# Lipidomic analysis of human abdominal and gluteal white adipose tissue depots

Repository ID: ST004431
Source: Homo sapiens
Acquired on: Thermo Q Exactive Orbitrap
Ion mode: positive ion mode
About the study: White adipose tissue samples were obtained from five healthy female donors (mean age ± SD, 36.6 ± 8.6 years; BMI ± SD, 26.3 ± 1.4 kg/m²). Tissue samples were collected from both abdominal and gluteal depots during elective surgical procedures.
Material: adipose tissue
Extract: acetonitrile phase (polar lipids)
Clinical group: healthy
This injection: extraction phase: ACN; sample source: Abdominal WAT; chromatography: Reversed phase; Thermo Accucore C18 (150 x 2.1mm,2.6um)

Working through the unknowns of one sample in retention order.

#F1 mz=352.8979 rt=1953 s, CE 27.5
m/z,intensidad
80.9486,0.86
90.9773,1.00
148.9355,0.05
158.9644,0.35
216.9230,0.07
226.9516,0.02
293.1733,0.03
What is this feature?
Likely inorganic or metal-containing ion.

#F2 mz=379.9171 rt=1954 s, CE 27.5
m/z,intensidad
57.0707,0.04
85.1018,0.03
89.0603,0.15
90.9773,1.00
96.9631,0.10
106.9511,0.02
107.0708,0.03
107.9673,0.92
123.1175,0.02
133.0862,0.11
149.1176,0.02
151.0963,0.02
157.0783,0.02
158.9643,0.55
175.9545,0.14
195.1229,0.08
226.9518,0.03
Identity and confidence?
Likely salt cluster ion: C4H4NO11Na6+.

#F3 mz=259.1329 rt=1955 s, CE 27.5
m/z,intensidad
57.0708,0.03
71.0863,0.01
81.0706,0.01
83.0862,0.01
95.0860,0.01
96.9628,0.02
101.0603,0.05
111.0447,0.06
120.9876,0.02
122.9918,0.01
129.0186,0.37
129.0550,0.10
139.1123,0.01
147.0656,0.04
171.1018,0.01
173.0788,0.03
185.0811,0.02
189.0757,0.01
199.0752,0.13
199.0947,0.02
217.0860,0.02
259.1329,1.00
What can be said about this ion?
Likely magnesium adduct ion: MgC10H23N2O2S+.

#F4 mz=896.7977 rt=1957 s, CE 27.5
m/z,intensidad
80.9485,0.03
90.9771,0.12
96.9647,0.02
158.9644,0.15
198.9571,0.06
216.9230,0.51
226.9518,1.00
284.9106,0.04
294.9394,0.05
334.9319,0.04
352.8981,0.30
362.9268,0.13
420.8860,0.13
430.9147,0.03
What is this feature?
Likely salt cluster ion: C12H12O24ClNa14+.

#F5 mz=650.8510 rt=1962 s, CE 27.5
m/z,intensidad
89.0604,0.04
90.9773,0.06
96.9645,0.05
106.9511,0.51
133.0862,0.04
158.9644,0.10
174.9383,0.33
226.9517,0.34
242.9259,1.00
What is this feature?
Likely inorganic or metal-containing ion.

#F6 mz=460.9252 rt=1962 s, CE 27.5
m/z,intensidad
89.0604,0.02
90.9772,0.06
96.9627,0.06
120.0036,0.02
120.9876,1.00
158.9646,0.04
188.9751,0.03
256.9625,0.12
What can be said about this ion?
Likely inorganic or metal-containing ion.

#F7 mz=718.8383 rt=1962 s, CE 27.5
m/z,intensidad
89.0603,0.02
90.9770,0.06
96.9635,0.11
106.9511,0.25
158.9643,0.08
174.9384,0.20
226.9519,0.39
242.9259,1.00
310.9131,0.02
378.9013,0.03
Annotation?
Likely salt cluster ion: C10O10F15Na5K+.

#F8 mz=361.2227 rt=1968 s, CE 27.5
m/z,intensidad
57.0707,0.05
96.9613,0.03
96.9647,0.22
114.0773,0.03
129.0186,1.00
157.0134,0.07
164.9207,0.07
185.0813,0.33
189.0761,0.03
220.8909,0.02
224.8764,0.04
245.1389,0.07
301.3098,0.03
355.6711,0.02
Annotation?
[M+H]+ of C18H32O7, probably Tributyl citrate, CCCCOC(=O)CC(O)(CC(=O)OCCCC)C(=O)OCCCC. Likely class: Carboxylic acids and derivatives.
Candidates for C18H32O7 [M+H]+, with the chance of each: Tributyl citrate, CCCCOC(=O)CC(O)(CC(=O)OCCCC)C(=O)OCCCC 0.81 | tris(2-methylpropyl) 2-hydroxypropane-1,2,3-tricarboxylate, CC(C)COC(=O)CC(O)(CC(=O)OCC(C)C)C(=O)OCC(C)C 0.05 | not listed 0.14
Fragment ions: 57.0707 = C4H9+ (piece *CCCC) | 129.0186 = C5H5O4+ | 157.0134 = C6H5O5+ | 185.0813 = C9H13O4+ (C9H20O3 lost) | 245.1389 = C12H21O5+ (piece *C(O)(CC(=O)OCCCC)C(=O)OCCCC)

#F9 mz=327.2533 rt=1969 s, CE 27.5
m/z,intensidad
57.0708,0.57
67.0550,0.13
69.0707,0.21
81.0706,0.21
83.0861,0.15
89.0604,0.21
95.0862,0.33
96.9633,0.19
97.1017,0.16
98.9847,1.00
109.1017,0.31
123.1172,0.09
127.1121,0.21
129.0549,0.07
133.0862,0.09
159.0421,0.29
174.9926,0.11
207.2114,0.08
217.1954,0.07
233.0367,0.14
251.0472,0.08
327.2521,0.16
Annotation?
Best ion formula, uncertain: C19H35O4+. May be an in-source fragment. The spectrum may be mixed.
Fragment ions: 57.0708 = C4H9+ | 67.0550 = C5H7+ | 69.0707 = C5H9+ | 81.0706 = C6H9+ | 83.0861 = C6H11+ | 95.0862 = C7H11+ | 97.1017 = C7H13+ | 109.1017 = C8H13+ | 123.1172 = C9H15+ | 127.1121 = C8H15O+ | 129.0549 = C6H9O3+ (C13H26O lost) | 207.2114 = C15H27+ (C4H8O4 lost) | 217.1954 = C16H25+ (C3H10O4 lost) | 327.2521 = C19H35O4+ (precursor)

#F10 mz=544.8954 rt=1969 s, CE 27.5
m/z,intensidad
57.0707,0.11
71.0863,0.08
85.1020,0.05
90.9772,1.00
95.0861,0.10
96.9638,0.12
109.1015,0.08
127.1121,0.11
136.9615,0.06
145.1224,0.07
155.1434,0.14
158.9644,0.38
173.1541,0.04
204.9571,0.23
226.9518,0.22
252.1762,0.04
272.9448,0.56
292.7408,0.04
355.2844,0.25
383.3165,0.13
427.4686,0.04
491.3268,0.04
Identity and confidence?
By mass alone: 155.1434 C10H19O+, 145.1224 C8H17O2+, 127.1121 C8H15O+, 109.1015 C8H13+, 95.0861 C7H11+, 85.1020 C6H13+.

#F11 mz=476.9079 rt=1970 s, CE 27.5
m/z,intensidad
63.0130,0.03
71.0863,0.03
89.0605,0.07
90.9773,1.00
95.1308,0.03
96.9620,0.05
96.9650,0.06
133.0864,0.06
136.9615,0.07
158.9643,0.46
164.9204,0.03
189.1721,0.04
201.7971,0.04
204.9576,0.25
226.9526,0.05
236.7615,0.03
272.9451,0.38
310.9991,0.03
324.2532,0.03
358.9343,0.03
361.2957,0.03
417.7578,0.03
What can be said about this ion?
Likely inorganic or metal-containing ion.

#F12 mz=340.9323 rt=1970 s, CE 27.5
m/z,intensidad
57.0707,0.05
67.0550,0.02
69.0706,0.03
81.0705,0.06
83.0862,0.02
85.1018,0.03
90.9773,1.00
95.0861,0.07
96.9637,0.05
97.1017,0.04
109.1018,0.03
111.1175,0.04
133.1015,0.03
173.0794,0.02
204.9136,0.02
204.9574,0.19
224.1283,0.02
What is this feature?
By mass alone: 95.0861 C7H11+, 81.0705 C6H9+. The spectrum may be mixed.

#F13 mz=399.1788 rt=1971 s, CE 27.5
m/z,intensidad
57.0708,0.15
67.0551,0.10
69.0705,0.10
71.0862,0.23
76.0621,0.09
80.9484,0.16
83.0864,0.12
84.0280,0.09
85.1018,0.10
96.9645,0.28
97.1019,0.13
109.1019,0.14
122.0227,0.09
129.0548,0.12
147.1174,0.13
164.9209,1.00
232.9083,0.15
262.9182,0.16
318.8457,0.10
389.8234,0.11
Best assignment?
The ion is C18H32KO7+. Another ion of the same compound would help confirm this. Some main peaks are unassigned, so the spectrum may be mixed.

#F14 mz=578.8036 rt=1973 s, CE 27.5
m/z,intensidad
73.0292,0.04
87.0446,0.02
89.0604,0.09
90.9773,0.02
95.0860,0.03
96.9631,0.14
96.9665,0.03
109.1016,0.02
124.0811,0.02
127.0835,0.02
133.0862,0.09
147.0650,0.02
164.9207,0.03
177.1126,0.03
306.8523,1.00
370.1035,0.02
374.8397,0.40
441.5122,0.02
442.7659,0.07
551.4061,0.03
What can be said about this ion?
Likely inorganic or metal-containing ion.

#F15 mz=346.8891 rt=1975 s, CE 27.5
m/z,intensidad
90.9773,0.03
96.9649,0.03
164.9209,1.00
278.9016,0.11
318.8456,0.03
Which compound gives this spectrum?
Likely inorganic or metal-containing ion.

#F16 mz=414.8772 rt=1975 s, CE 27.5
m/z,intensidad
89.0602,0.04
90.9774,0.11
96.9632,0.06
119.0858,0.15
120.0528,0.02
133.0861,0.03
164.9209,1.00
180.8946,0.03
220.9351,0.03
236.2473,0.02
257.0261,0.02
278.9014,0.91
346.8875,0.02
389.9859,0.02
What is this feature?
Likely inorganic or metal-containing ion.

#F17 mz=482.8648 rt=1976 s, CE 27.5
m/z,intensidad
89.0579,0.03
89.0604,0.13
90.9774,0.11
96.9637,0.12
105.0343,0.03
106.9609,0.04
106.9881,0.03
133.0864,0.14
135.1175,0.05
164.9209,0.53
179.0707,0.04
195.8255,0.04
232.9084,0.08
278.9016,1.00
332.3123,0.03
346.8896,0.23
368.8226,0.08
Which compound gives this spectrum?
Likely inorganic or metal-containing ion.

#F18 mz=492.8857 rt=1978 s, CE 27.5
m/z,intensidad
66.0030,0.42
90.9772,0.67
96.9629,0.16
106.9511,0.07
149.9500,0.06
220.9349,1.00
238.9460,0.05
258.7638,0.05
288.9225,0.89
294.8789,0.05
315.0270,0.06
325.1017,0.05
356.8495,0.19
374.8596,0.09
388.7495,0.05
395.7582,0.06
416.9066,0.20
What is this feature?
Likely inorganic or metal-containing ion.

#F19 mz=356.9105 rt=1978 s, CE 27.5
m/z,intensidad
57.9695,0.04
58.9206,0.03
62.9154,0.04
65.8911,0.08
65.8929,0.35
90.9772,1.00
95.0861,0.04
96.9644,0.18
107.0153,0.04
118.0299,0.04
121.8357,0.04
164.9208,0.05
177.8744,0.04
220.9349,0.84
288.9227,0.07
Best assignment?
Likely inorganic or metal-containing ion. A better scan would help confirm this.

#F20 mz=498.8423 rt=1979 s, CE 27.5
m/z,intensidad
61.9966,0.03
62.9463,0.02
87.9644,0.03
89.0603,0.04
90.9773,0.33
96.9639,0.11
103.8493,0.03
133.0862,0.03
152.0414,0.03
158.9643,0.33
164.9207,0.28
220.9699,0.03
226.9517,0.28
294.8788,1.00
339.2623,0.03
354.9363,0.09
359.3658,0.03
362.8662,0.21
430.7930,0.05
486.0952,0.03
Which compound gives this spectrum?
Likely inorganic or metal-containing ion. The spectrum may be mixed.

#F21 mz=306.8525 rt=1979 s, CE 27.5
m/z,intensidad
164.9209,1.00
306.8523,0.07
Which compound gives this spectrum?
Likely inorganic or metal-containing ion.

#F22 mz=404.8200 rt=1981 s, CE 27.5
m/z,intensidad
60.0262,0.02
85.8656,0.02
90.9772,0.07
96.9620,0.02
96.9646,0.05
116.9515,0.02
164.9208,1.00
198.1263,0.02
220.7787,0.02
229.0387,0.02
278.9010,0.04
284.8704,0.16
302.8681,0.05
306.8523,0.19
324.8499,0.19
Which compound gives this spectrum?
Likely inorganic or metal-containing ion.
